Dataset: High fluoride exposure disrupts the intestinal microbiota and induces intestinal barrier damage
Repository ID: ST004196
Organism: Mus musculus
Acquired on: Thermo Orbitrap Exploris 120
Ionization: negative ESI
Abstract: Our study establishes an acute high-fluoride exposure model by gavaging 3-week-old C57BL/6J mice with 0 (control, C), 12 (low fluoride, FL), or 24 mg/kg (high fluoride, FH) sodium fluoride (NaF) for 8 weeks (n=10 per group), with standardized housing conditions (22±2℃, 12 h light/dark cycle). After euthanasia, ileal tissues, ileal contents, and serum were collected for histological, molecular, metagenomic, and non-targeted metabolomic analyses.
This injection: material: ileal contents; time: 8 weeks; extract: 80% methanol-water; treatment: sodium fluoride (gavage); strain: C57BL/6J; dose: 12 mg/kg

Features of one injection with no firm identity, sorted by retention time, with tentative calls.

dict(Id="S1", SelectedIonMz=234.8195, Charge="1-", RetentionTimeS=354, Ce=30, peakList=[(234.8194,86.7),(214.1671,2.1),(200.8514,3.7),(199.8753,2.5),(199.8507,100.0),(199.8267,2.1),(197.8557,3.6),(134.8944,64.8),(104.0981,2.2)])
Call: Likely inorganic or metal-containing ion.

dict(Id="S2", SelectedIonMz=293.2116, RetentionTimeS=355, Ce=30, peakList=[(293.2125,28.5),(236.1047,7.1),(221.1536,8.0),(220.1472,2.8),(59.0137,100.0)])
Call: Likely formula C18H30O3 ([M-H]-, ion C18H29O3-).

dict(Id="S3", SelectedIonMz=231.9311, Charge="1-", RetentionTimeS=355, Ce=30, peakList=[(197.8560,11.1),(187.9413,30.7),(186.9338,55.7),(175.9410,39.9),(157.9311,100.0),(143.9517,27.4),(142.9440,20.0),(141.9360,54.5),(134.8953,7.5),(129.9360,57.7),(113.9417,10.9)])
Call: Likely inorganic or metal-containing ion.

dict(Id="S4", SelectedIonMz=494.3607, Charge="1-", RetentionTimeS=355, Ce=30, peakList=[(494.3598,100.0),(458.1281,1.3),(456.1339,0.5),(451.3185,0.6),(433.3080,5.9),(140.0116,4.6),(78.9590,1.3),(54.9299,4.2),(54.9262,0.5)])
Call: Likely the lipid LPE O-20:0 (C25H54NO6P, [M-H]-).

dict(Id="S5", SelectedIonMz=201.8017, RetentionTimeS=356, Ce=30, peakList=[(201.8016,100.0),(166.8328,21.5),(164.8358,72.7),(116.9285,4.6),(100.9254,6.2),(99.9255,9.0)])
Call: Likely inorganic or metal-containing ion.

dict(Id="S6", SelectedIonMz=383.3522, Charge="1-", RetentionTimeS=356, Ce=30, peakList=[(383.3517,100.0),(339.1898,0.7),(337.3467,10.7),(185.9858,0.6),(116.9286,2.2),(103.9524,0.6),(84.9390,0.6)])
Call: Composition C24H47O3-; not identified further. A better scan would help confirm this.

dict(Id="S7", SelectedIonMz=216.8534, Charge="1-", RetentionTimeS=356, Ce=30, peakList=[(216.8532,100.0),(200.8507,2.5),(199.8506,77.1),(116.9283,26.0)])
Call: Likely inorganic or metal-containing ion.

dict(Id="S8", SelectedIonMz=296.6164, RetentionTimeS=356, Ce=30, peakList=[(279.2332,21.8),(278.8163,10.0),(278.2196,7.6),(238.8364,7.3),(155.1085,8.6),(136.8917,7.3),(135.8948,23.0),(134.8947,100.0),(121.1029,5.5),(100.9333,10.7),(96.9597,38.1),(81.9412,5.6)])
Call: Likely inorganic or metal-containing ion. The spectrum may be mixed.

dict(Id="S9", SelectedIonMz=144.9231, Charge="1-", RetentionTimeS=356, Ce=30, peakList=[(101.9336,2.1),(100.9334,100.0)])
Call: Likely inorganic or metal-containing ion. A better scan would help confirm this.

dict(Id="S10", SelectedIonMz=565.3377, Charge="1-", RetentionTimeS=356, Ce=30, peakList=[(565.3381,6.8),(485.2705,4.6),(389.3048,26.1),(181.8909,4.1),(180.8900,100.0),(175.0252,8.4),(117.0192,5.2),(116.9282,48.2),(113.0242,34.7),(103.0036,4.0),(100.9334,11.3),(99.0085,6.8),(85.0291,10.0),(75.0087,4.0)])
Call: Ion formula probably C31H49O9-. Much of the strong signal is not assigned to this ion. The spectrum may be mixed.

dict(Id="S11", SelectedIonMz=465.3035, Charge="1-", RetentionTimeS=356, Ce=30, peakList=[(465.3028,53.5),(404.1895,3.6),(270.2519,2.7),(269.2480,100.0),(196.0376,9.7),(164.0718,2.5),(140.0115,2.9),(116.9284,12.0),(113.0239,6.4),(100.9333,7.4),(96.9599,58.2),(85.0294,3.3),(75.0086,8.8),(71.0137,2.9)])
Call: [M-H]- of C27H46O4S; a weak lead is cholesterol sulfate, CC(C)CCCC(C)C1CCC2C3CC=C4CC(OS(=O)(=O)O)CCC4(C)C3CCC12C or something close to it.

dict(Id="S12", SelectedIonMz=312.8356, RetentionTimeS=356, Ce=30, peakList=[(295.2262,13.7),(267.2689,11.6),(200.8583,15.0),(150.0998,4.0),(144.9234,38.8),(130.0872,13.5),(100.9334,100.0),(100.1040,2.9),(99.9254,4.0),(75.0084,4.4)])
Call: Likely inorganic or metal-containing ion.

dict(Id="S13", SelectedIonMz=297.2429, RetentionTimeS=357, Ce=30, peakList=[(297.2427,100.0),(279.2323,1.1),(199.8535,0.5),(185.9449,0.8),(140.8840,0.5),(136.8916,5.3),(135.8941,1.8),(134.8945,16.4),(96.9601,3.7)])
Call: Composition C18H33O3-; not identified further.

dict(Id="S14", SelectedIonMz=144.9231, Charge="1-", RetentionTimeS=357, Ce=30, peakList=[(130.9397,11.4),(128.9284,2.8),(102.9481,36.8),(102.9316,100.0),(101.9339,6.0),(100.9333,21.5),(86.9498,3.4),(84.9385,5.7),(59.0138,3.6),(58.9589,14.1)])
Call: Likely inorganic or metal-containing ion.

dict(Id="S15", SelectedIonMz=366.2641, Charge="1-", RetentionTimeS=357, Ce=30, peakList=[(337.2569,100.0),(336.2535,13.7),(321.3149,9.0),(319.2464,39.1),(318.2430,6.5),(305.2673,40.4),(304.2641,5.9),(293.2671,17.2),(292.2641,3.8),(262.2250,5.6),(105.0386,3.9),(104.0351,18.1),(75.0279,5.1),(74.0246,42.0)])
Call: Composition C21H36NO4-; not identified further. Much of the strong signal is not assigned to this ion.

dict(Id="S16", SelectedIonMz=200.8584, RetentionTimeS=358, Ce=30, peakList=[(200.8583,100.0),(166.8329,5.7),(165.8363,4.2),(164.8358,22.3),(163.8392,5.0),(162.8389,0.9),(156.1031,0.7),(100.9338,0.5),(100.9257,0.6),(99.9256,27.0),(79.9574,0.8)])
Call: Likely inorganic or metal-containing ion.

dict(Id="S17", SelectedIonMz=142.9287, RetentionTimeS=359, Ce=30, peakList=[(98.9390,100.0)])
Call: Likely inorganic or metal-containing ion.

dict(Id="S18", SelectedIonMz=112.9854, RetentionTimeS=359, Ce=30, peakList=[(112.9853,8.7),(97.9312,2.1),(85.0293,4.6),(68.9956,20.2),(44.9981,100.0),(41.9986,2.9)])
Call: Composition C2F3O2-; not identified further. Much of the strong signal is not assigned to this ion.

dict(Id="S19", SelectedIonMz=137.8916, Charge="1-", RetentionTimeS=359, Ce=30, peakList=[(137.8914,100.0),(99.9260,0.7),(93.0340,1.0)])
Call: Likely inorganic or metal-containing ion. A better scan would help confirm this.

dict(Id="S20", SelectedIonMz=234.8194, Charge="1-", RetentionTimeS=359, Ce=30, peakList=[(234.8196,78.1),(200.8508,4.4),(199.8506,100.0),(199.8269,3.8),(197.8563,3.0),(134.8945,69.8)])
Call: Likely inorganic or metal-containing ion.

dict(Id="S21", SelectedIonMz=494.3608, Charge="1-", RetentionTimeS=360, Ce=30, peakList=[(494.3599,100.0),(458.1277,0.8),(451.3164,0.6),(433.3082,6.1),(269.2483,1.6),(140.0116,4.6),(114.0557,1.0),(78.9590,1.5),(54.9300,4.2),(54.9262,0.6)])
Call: Likely the lipid LPE O-20:0 (C25H54NO6P, [M-H]-).

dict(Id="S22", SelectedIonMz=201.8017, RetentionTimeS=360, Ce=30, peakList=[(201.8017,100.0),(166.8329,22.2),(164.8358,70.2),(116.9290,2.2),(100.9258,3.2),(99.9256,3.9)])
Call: Likely inorganic or metal-containing ion.

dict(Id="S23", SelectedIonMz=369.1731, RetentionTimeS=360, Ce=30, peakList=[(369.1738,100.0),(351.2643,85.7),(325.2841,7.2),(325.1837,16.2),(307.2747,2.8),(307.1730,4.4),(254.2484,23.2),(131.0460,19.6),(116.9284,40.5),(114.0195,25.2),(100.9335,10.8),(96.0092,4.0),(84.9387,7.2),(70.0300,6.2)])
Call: No confident match or formula. The spectrum may be mixed.

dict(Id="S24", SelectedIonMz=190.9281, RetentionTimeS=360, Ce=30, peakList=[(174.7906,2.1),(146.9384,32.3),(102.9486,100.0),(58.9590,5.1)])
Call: Likely inorganic or metal-containing ion.

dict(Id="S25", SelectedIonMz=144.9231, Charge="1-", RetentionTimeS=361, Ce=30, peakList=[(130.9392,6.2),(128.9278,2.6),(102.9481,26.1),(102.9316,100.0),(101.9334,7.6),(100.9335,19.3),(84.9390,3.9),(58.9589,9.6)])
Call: Likely inorganic or metal-containing ion.

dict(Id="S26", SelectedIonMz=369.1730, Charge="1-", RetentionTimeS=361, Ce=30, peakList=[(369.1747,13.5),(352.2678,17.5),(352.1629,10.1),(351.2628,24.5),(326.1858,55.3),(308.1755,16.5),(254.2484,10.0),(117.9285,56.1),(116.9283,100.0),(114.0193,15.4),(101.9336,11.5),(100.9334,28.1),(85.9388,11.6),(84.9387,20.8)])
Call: No annotation.

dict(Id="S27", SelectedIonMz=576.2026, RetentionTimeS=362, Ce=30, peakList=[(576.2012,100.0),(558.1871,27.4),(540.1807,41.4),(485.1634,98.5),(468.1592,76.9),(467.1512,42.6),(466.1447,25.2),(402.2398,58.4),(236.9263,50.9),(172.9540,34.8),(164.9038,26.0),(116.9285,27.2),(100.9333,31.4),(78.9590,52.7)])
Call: Ranked ion formulas (unconfirmed): C25H39NO10PS- 0.08. Neutral losses: 2 H2O to 540.1807.

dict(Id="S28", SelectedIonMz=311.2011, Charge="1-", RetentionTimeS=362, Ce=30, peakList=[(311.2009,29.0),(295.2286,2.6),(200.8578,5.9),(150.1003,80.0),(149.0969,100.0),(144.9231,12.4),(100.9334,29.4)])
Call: Likely formula C21H28O2 ([M-H]-, ion C21H27O2-).

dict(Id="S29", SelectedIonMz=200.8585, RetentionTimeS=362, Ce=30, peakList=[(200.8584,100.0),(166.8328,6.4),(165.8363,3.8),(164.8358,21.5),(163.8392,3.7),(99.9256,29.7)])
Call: Likely inorganic or metal-containing ion.
